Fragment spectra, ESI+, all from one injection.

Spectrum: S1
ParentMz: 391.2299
[83.0866,50] <C6H11+>
[97.1016,61] <C7H13+>
[111.0807,40] <C7H11O+>
[125.0958,100] <C8H13O+>
[157.0862,37] <C8H13O3+>
[171.1013,47] <C9H15O3+>
[203.1286,40] <C10H19O4+>
[213.1104,30] <C11H17O4+>
[217.1421,39] <C11H21O4+>
[227.1268,52] <C12H19O4+>
[231.1212,34] <C11H19O5+>
[245.1373,67] <C12H21O5+>
[373.2214,37] <C19H33O7+ loss of H2O>
[389.1915,40]
Interpretation: Tentative composition C19H35O8+. Retention time: 4.5 min.

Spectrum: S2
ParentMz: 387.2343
[79.0551,15] <C6H7+>
[81.0704,18] <C6H9+>
[83.0858,30] <C6H11+>
[97.1012,71] <C7H13+>
[107.0849,43] <C8H11+>
[125.0957,100] <C8H13O+>
[153.0903,21] <C9H13O2+>
[171.1008,42] <C9H15O3+>
[189.1112,33] <C9H17O4+>
[227.0579,13]
[227.1247,21]
[245.0680,12] <C10H13O7+>
[263.0778,16]
[387.2333,14]
Interpretation: Tentative composition C20H35O7+. This scan alone may not settle the call. Confidence 0.89. Retention time: 4.8 min.

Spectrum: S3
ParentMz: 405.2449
[83.0857,14] <C6H11+>
[97.1013,54] <C7H13+>
[107.0854,20] <C8H11+>
[125.0954,100] <C8H13O+>
[126.0990,10]
[143.1063,11] <C8H15O2+>
[153.0898,15] <C9H13O2+>
[171.1002,62] <C9H15O3+>
[189.1105,42] <C9H17O4+>
[217.1416,50] <C11H21O4+>
[227.1259,53] <C12H19O4+>
[245.1360,54]
[369.2238,15]
[387.2341,37]
Interpretation: Tentative composition C20H37O8+. Retention time: 4.8 min.

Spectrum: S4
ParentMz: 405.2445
[83.0869,15] <C6H11+>
[97.1014,55] <C7H13+>
[107.0849,25] <C8H11+>
[125.0956,100] <C8H13O+>
[126.0992,10]
[143.1068,12] <C8H15O2+>
[153.0904,19] <C9H13O2+>
[171.1007,64] <C9H15O3+>
[189.1101,50]
[217.1417,48] <C11H21O4+>
[227.1252,65]
[245.1359,51]
[369.2234,13]
[387.2339,32]
Interpretation: Tentative composition C20H37O8+. Retention time: 4.8 min.

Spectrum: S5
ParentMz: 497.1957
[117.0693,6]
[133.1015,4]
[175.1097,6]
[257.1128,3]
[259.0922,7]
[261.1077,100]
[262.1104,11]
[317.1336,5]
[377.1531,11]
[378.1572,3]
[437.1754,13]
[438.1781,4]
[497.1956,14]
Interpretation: Mass differences fit C2H4O2 to 437.1754. Ranked ion formulas (unconfirmed): C19H33N2O13+, score 0.08. Retention time: 4.8 min.

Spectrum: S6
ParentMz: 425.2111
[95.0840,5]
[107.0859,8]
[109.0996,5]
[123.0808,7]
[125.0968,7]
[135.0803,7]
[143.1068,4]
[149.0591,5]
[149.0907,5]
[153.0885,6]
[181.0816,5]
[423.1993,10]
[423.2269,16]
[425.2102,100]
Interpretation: Fragments with one fitting formula: 149.0907 C5H13N2O3+. Retention time: 4.8 min.

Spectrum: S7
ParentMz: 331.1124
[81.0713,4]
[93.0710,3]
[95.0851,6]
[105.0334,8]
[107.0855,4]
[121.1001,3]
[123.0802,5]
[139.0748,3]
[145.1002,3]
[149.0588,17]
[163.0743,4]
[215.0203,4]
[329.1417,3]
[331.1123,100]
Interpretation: Fragments with one fitting formula: 93.0710 C7H9+, 81.0713 C6H9+. Ranked ion formulas (unconfirmed): C13H19N2O8+, score 0.17. Retention time: 4.8 min.

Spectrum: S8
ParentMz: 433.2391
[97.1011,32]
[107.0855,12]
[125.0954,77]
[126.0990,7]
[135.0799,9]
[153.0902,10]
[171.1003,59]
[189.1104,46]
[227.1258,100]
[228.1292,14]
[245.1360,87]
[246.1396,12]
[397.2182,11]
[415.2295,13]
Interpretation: The ion is C21H37O9+. This scan alone may not settle the call. Retention time: 4.9 min.

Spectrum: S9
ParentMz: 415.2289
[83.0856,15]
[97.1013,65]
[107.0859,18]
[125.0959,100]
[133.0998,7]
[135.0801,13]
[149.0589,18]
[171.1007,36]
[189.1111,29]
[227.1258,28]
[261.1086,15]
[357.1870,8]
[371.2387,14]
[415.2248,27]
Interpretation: Mass differences fit CO2 to 371.2387. Fragments with one fitting formula: 97.1013 C7H13+, 83.0856 C6H11+. Retention time: 4.9 min.

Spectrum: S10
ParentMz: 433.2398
[97.1011,31] <C7H13+>
[107.0855,11] <C8H11+>
[125.0957,69] <C8H13O+>
[126.0996,8]
[135.0809,8] <C9H11O+>
[153.0902,7] <C9H13O2+>
[171.1006,58] <C9H15O3+>
[189.1110,38] <C9H17O4+>
[227.1257,100]
[228.1301,13]
[245.1362,75]
[246.1403,11]
[397.2190,12] <C21H33O7+ loss of 2 H2O>
[415.2299,11] <C21H35O8+ loss of H2O>
Interpretation: The ion is C21H37O9+. This scan alone may not settle the call. Confidence 0.96. Retention time: 4.9 min.

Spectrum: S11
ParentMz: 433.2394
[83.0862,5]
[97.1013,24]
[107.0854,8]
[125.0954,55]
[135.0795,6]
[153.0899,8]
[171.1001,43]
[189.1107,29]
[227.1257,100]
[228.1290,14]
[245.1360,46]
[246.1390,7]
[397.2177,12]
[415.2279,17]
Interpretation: The ion is C21H37O9+. This scan alone may not settle the call. Retention time: 4.9 min.

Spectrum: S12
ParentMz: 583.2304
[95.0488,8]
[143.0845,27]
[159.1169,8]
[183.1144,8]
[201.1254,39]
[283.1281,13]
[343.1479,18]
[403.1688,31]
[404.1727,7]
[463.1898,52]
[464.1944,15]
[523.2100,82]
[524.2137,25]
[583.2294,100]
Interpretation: Mass differences fit C2H4O2 to 523.2100, C6H12O6 to 403.1688. Ranked ion formulas (unconfirmed): C30H35N2O10+, score 0.09. Retention time: 5.1 min.

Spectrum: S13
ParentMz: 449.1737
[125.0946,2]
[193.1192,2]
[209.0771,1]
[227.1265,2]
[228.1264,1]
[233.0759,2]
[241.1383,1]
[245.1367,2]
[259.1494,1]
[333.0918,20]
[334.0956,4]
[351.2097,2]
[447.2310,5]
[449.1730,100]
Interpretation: Ranked ion formulas (unconfirmed): C16H30N2NaO11+, score 0.09. Retention time: 5.1 min.

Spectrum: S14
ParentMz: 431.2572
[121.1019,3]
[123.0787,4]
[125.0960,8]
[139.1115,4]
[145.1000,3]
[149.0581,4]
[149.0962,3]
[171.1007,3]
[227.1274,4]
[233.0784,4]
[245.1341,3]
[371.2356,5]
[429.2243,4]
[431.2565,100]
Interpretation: Mass differences fit C2H4O2 to 371.2356. Retention time: 5.1 min.

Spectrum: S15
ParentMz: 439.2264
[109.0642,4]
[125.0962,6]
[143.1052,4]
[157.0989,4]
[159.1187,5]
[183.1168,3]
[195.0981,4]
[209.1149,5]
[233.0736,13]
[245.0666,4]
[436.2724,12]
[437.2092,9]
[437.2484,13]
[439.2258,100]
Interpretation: Not annotated. Retention time: 5.1 min.

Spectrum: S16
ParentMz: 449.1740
[105.0333,16]
[125.0955,7]
[139.1106,7]
[149.0227,29]
[149.0585,100]
[150.0625,13]
[171.1001,6]
[185.1161,5]
[203.1256,6]
[227.1252,12] <C10H20NaO4+>
[241.1409,14] <C11H22NaO4+>
[245.1342,5]
[259.1511,5]
[449.1729,31]
Interpretation: Tentative composition C21H30NaO9+. This scan alone may not settle the call. Confidence 0.62. Retention time: 5.2 min.

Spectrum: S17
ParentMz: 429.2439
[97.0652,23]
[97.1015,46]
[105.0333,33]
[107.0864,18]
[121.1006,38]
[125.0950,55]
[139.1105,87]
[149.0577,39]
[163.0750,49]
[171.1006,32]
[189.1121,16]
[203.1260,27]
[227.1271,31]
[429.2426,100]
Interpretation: Fragments with one fitting formula: 107.0864 C8H11+, 97.1015 C7H13+. Retention time: 5.2 min.

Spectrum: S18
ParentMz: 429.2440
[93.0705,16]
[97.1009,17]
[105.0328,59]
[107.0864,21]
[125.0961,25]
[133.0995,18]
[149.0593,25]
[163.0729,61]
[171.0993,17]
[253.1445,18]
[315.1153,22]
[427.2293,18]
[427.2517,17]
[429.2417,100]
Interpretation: Fragments with one fitting formula: 107.0864 C8H11+, 97.1009 C7H13+. Retention time: 5.2 min.

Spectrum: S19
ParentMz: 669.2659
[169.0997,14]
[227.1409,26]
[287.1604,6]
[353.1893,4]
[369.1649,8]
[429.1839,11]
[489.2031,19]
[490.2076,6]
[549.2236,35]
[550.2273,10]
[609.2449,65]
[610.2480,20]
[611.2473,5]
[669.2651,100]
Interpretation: Mass differences fit C2H4O2 to 609.2449, C6H12O6 to 489.2031. Retention time: 5.3 min.

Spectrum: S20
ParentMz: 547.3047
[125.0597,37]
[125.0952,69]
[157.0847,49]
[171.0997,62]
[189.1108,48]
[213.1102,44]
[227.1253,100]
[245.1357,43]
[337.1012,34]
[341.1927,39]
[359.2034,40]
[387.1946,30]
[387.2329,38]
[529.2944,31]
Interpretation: Tentative composition C27H47O11+. Retention time: 5.4 min.

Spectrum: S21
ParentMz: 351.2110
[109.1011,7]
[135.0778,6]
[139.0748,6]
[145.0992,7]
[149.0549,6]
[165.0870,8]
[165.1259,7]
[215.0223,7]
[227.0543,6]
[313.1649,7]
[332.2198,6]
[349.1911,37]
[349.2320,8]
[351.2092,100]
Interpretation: Not annotated. Retention time: 5.5 min.

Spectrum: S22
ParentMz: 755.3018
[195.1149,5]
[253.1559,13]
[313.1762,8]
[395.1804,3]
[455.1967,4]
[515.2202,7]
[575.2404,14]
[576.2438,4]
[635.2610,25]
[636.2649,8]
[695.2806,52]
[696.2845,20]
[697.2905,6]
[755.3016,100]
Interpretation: Mass differences fit C2H4O2 to 695.2806, C6H12O6 to 575.2404. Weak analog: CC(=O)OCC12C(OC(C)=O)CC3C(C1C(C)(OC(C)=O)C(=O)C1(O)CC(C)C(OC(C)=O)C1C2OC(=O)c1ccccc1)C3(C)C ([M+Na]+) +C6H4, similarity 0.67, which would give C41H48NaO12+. Retention time: 5.5 min.

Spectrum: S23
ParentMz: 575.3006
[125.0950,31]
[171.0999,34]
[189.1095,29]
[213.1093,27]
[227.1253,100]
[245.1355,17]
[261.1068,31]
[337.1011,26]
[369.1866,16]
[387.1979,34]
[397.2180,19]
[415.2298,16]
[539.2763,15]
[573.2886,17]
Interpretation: Tentative composition C28H47O12+. This scan alone may not settle the call. Much of the strong signal is not assigned to this ion. Retention time: 5.5 min.

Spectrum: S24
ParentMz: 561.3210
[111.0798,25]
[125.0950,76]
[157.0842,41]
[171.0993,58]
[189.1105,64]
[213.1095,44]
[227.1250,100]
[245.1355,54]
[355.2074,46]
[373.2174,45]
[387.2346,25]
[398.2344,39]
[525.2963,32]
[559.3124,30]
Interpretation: Tentative composition C28H49O11+. This scan alone may not settle the call. Retention time: 5.6 min.

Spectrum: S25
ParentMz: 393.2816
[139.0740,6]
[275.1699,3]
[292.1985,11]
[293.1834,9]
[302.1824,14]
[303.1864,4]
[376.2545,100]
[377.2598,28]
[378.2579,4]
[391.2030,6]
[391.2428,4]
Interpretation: Mass differences fit NH3 to 376.2545. Ranked ion formulas (unconfirmed): C19H41N2O4S+, score 0.13. Retention time: 5.7 min.

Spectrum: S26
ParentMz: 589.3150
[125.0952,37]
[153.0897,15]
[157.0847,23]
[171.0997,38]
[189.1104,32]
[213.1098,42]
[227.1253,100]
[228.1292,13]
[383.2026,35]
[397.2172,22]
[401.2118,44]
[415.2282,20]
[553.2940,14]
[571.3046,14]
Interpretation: Tentative composition C29H49O12+. This scan alone may not settle the call. Much of the strong signal is not assigned to this ion. Retention time: 5.7 min.

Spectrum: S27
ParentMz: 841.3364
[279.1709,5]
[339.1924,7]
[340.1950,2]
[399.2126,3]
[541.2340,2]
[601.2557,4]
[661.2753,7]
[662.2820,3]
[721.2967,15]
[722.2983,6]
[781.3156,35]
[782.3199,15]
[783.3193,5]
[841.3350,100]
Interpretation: Mass differences fit C2H4O2 to 781.3156, C6H12O6 to 661.2753. Retention time: 5.7 min.

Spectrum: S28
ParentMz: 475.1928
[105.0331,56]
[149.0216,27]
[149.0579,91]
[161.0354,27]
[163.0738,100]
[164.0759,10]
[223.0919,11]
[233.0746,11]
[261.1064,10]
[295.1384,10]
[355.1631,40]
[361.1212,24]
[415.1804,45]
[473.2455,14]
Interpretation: Tentative composition C25H31O9+. Another ion of the same compound would help confirm this. Retention time: 5.8 min.

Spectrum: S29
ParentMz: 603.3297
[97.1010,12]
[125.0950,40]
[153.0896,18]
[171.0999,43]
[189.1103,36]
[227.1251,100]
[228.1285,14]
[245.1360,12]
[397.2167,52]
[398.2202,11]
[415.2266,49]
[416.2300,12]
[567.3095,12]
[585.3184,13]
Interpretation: Tentative composition C30H49O12+. The selected precursor is its M+2 isotope peak. Retention time: 5.9 min.

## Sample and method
Acquired on: maXis
Material: swab
Project: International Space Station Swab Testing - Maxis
Tags: International Space Station, ISS, Swabs, Test
